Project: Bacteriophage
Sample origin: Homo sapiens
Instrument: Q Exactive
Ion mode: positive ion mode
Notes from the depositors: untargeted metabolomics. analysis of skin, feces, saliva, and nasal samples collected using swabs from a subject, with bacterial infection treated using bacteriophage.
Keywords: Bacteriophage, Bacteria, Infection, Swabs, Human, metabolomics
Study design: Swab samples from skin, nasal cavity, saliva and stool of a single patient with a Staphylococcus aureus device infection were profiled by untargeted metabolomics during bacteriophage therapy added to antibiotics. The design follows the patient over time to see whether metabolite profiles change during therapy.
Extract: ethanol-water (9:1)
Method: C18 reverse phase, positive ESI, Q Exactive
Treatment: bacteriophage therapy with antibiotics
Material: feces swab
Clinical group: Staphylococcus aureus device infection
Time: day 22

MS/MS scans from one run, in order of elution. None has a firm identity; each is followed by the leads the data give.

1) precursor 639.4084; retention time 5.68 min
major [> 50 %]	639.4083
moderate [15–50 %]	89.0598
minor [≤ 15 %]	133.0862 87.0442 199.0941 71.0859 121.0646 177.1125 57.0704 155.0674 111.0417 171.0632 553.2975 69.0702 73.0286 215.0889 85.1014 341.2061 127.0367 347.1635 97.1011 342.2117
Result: [M+Na]+ of C33H60O10; a weak lead is Nonoxynol-9, CCCCCCCCCc1ccc(OCCOCCOCCOCCOCCOCCOCCOCCOCCO)cc1 or something close to it. Estimated probability 0.52.
Ranked candidates for C33H60O10 [M+Na]+: CCCCCCC(C)(C)c1ccc(OCCOCCOCCOCCOCCOCCOCCOCCOCCO)cc1, p=0.11; Nonoxynol-9, CCCCCCCCCc1ccc(OCCOCCOCCOCCOCCOCCOCCOCCOCCO)cc1, p=0.09; not listed, p=0.80
Peaks: 639.4083 C33H60NaO10+ precursor; 553.2975 C27H46NaO10+; 215.0889 C8H16NaO5+; 199.0941 C8H16NaO4+; 177.1125 C8H17O4+; 171.0632 C6H12NaO4+; 155.0674 C6H12NaO3+; 133.0862 C6H13O3+; 127.0367 C4H8NaO3+; 121.0646 C8H9O+; 111.0417 C4H8NaO2+; 97.1011 C7H13+; 89.0598 C4H9O2+; 87.0442 C4H7O2+; 85.1014 C6H13+; 73.0286 C3H5O2+; 71.0859 C5H11+; 69.0702 C5H9+; 57.0704 C4H9+

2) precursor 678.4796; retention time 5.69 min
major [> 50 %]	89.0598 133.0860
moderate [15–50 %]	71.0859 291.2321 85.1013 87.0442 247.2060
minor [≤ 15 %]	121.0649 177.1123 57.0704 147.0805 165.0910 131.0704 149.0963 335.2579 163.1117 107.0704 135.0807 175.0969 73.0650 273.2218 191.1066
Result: [M+NH4]+ of C35H64O11; a weak lead is CCCCCCCCCc1ccc(OCCOCCOCCOCCOCCOCCOCCOCCOCCOCCO)cc1 or something close to it. Likely class: Phenol ethers. Estimated probability 0.52.
Ranked candidates for C35H64O11 [M+NH4]+: CCCCCCCCCc1ccc(OCCOCCOCCOCCOCCOCCOCCOCCOCCOCCO)cc1, p=0.18; CCCCCCC(C)(C)c1ccc(OCCOCCOCCOCCOCCOCCOCCOCCOCCOCCO)cc1, p=0.14; CC(C)CC(C)CC(C)c1ccc(OCCOCCOCCOCCOCCOCCOCCOCCOCCOCCO)cc1, p=0.06; not listed, p=0.62
Peaks: 335.2579 C21H35O3+; 291.2321 C19H31O2+; 247.2060 C17H27O+; 177.1123 C8H17O4+; 165.0910 C10H13O2+; 163.1117 C11H15O+; 149.0963 C10H13O+; 147.0805 C10H11O+; 133.0860 C6H13O3+; 131.0704 C6H11O3+; 121.0649 C8H9O+; 89.0598 C4H9O2+; 87.0442 C4H7O2+; 85.1013 C6H13+; 71.0859 C5H11+; 57.0704 C4H9+

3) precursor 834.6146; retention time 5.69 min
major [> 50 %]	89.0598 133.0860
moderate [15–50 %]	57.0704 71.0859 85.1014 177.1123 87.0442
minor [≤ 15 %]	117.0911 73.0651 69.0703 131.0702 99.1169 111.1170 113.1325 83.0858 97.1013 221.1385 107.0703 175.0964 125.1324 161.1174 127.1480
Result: C41H88NO15+; most likely C41H84O15 as [M+NH4]+. No structure assigned. Likely class: Organooxygen compounds. Estimated probability 0.83.
Ranked candidates for C41H84O15 [M+NH4]+: CCCCCCCCCCCCCOCCOCCOCCOCCOCCOCCOCCOCCOCCOCCOCCOCCOCCOCCO, p=0.28; CC(C)CCCCCCCCCCOCCOCCOCCOCCOCCOCCOCCOCCOCCOCCOCCOCCOCCOCCO, p=0.06; not listed, p=0.66
Peaks: 177.1123 C8H17O4+; 133.0860 C6H13O3+; 131.0702 C6H11O3+; 117.0911 C6H13O2+; 99.1169 C7H15+; 89.0598 C4H9O2+; 87.0442 C4H7O2+; 85.1014 C6H13+; 73.0651 C4H9O+; 71.0859 C5H11+; 69.0703 C5H9+; 57.0704 C4H9+
